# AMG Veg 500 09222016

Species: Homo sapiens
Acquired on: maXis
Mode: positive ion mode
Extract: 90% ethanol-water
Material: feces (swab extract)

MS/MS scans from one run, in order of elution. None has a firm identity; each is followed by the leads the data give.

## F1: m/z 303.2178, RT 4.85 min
strong (>30%): 95.0859 [C7H11+] 103.0400 [C4H7O3+] 109.1021 [C8H13+] 183.1758 [C12H23O+] 227.2009 [C14H27O2+ loss of C2H4O3]
medium (5-30%): 81.0715 83.0860 [C6H11+] 85.1018 [C6H13+] 86.1058 88.0760 99.1168 [C7H15+] 102.0910 107.0892 165.1661 201.1850 [C12H25O2+] 228.2049 284.3010
weak (<5%): 89.0803
-> C16H31O5+; most likely C16H30O5 as [M+H]+. No structure assigned. Likely class: Fatty Acyls. A better scan would help confirm this. (p = 0.89).
Candidates for C16H30O5 [M+H]+, with the chance of each: 2-(2-dodecanoyloxyethoxy)acetic acid, CCCCCCCCCCCC(=O)OCCOCC(=O)O, p=15%; something else, p=85%

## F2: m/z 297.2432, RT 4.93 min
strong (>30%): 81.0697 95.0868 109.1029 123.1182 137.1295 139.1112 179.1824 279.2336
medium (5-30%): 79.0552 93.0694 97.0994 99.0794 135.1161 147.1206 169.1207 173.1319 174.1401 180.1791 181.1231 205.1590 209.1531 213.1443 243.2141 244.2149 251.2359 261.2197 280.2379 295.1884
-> The ion is C18H33O3+.

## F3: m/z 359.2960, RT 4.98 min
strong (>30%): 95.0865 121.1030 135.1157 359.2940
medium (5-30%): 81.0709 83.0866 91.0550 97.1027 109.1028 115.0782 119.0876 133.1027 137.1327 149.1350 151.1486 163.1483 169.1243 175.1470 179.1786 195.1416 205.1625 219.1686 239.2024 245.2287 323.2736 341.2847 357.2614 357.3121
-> Best ion formula, uncertain: C24H39O2+.

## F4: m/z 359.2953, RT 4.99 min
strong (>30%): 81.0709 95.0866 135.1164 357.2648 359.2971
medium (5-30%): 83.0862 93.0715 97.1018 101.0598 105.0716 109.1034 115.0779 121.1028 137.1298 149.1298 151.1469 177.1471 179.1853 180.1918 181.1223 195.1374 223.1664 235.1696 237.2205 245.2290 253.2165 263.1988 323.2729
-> The ion is C24H39O2+.

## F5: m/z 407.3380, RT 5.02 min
strong (>30%): 89.0603 133.0872
medium (5-30%): 85.1015 99.1190 107.0678 111.1164 127.1464 159.1282 177.1109 192.1320 213.2245 239.1475 257.2506 301.2720 347.2272 363.3119 405.2619 407.3391
weak (<5%): 97.1053 109.1015 117.0926 178.1199 195.1207 205.1812 227.1999 228.0495 316.2347 353.1864
-> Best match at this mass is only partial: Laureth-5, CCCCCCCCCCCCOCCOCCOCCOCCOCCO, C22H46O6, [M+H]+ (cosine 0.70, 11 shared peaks). Candidate ion formulas, none certain: C22H47O6+ (score 0.19, explains 38%). Fragments with one fitting formula: 133.0872 C6H13O3+, 89.0603 C4H9O2+, 85.1015 C6H13+.

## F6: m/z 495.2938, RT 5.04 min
strong (>30%): 495.2953 [C25H44NaO8+ precursor]
medium (5-30%): 255.2324 [C16H31O2+] 435.2727 [C23H40NaO6+ loss of C2H4O2] 493.3123
weak (<5%): 81.0707 [C6H9+] 89.0598 [C4H9O2+] 95.0872 99.0814 [C6H11O+] 103.0435 107.0859 [C8H11+] 109.1032 119.0857 [C9H11+] 121.1023 [C9H13+] 123.1181 [C9H15+] 133.0872 [C6H13O3+] 135.1174 [C10H15+] 149.1364 177.1132 [C8H17O4+] 227.2007 [C14H27O2+] 241.2152 256.2397 297.2538 315.2313 [C19H32NaO2+] 375.2632 376.2544 433.2968 [C24H42NaO5+ loss of CH2O3] 436.2961 492.2983
-> Best ion formula, uncertain: C25H44NaO8+. A better scan would help confirm this. (p = 0.83)

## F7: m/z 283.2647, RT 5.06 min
strong (>30%): 81.0695 [C6H9+] 83.0869 [C6H11+] 93.0707 [C7H9+] 95.0866 [C7H11+] 97.1025 [C7H13+] 121.1048 125.0967 [C8H13O+] 135.1202 139.1130 [C9H15O+] 153.1307 167.1441 [C11H19O+] 177.1656 247.2421 [C18H31+ loss of 2 H2O] 265.2541 [C18H33O+ loss of H2O]
medium (5-30%): 83.0499 [C5H7O+] 85.1018 [C6H13+] 97.0655 [C6H9O+] 99.1179 [C7H15+] 101.0613 107.0847 109.1021 [C8H13+] 111.1173 [C8H15+] 115.0759 [C6H11O2+] 123.1199 143.1041 155.1407 205.1989 223.2022
-> The ion is C18H35O2+. A better scan would help confirm this. (p = 0.93)

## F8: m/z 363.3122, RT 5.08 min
strong (>30%): 89.0607 133.0870 195.1245 [C8H19O5+]
medium (5-30%): 85.1025 [C6H13+] 86.1034 90.0646 93.0711 [C7H9+] 107.0703 [C4H11O3+] 113.1312 127.1486 [C9H19+] 151.0972 [C6H15O4+] 177.1122 213.2247 363.3106 [C20H43O5+ precursor]
weak (<5%): 196.1254 319.2777 361.2659
-> [M+H]+ of C20H42O5; a weak lead is 3,6,9,12-Tetraoxatetracosan-1-ol, CCCCCCCCCCCCOCCOCCOCCOCCO or something close to it. Likely class: Organooxygen compounds. (p = 0.56).
Candidates for C20H42O5 [M+H]+, with the chance of each: 3,6,9,12-Tetraoxatetracosan-1-ol, CCCCCCCCCCCCOCCOCCOCCOCCO, p=40%; something else, p=60%

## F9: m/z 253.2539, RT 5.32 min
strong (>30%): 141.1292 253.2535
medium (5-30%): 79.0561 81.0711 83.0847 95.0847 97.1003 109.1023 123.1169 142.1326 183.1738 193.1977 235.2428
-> Best ion formula, uncertain: C17H33O+. A better scan would help confirm this.

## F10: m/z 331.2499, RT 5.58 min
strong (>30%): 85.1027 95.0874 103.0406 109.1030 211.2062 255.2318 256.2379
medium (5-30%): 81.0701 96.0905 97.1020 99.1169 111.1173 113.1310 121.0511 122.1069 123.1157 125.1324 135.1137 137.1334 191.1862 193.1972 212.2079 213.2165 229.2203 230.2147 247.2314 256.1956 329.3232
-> Best ion formula, uncertain: C18H35O5+. A better scan would help confirm this.

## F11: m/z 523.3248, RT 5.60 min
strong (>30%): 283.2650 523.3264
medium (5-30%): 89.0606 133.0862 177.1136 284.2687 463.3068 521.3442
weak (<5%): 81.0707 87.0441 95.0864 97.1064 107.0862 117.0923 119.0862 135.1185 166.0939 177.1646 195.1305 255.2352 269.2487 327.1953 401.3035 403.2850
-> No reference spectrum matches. Formula: undetermined. Neutral losses: C2H4O2 to 463.3068. Fragments with one fitting formula: 135.1185 C10H15+, 117.0923 C6H13O2+, 95.0864 C7H11+, 89.0606 C4H9O2+, 87.0441 C4H7O2+, 81.0707 C6H9+.

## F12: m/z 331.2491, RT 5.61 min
strong (>30%): 95.0859 [C7H11+] 109.1017 [C8H13+] 211.2063 [C14H27O+] 255.2330 [C16H31O2+ loss of C2H4O3]
medium (5-30%): 85.1007 [C6H13+] 93.0714 97.1055 99.9910 103.0405 [C4H7O3+] 107.0884 110.0956 129.0694 131.0497 [C9H7O+] 135.0830 149.1294 151.1138 153.0891 171.0146 187.1095 193.1979 199.1336 [C11H19O3+] 203.0546 212.2149 221.1313 228.1993 255.2071 295.2727 329.1977
-> C18H35O5+; most likely C18H34O5 as [M+H]+. No structure assigned. A better scan would help confirm this. (p = 0.85)

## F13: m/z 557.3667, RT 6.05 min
strong (>30%): 557.3659 [C28H54NaO9+ precursor]
medium (5-30%): 319.1370 [C12H24NaO8+] 499.3621 [C26H52NaO7+ loss of C2H2O2]
weak (<5%): 261.1351 [C12H21O6+] 275.1091 283.2628 284.2647 301.1325 315.3048 320.1395 500.3594 501.3694
-> [M+Na]+ of C28H54O9; probably CCCCCCCCCCCCCCCC(=O)OCCOCCOCCOCCOCCOCC(=O)O or a near isomer. Likely class: Carboxylic acids and derivatives. (p = 0.74).
Candidates for C28H54O9 [M+Na]+, with the chance of each: CCCCCCCCCCCCCCCC(=O)OCCOCCOCCOCCOCCOCC(=O)O, p=74%; something else, p=26%

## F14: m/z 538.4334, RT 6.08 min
strong (>30%): 283.2646 [C18H35O2+]
medium (5-30%): 284.2684
-> [M+NH4]+ of C28H56O8; probably CCCCCCCCCCCCCCCC(=O)OCCOCCOCCOCCOCCOCCO or a near isomer. Likely class: Fatty Acyls. (p = 0.72).
Candidates for C28H56O8 [M+NH4]+, with the chance of each: CCCCCCCCCCCCCCCC(=O)OCCOCCOCCOCCOCCOCCO, p=72%; something else, p=28%

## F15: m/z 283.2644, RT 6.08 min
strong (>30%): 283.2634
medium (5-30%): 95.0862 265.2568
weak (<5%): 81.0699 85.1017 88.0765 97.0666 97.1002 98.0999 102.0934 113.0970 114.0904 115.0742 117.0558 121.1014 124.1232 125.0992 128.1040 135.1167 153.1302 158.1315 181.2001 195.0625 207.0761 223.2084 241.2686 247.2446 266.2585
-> Best ion formula, uncertain: C18H35O2+.

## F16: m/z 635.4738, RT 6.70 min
strong (>30%): 171.1388 [C10H19O2+] 227.2016 [C14H27O2+]
medium (5-30%): 172.1423 199.1702 [C12H23O2+] 228.2048 311.2957 [C20H39O2+]
-> [M+H]+ of C34H66O10; a weak lead is CCCCCCCCCCCC(=O)OCCOCCOCCOCCOCCOCCOCCOC(=O)CCCCCCC or something close to it. (p = 0.69).
Candidates for C34H66O10 [M+H]+, with the chance of each: CCCCCCCCCCCC(=O)OCCOCCOCCOCCOCCOCCOCCOC(=O)CCCCCCC, p=69%; something else, p=31%

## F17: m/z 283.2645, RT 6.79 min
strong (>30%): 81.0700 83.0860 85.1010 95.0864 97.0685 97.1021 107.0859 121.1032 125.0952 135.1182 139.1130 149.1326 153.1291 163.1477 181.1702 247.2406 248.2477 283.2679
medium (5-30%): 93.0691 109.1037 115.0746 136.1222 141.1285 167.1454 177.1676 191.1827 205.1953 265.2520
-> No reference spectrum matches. Formula: undetermined. Fragments with one fitting formula: 153.1291 C10H17O+, 141.1285 C9H17O+, 139.1130 C9H15O+, 97.1021 C7H13+, 95.0864 C7H11+, 85.1010 C6H13+, 83.0860 C6H11+, 81.0700 C6H9+.

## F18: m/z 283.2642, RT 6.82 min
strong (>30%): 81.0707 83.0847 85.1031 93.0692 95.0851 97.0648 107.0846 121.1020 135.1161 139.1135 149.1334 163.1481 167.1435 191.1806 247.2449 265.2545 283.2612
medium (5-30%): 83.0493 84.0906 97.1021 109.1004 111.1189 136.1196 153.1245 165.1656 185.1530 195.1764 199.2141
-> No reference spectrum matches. Formula: undetermined. Neutral losses: H2O to 265.2545, 2 H2O to 247.2449. Fragments with one fitting formula: 165.1656 C12H21+, 97.1021 C7H13+, 81.0707 C6H9+.

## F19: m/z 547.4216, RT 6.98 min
strong (>30%): 171.1390 [C10H19O2+] 227.2015 [C14H27O2+]
medium (5-30%): 172.1425 199.1715 [C12H23O2+] 228.2049 311.2959 [C20H39O2+]
-> [M+H]+ of C30H58O8; a weak lead is CCCCCCCCCCCC(=O)OCCOCCOCCOCCOCCOC(=O)CCCCCCC or something close to it. Likely class: Glycerolipids. (p = 0.70).
Candidates for C30H58O8 [M+H]+, with the chance of each: CCCCCCCCCCCC(=O)OCCOCCOCCOCCOCCOC(=O)CCCCCCC, p=70%; CCCCCCCCCCCC(=O)OCCOCCOCCOCCOCCOC(=O)C(CC)CCCC, p=8%; something else, p=22%
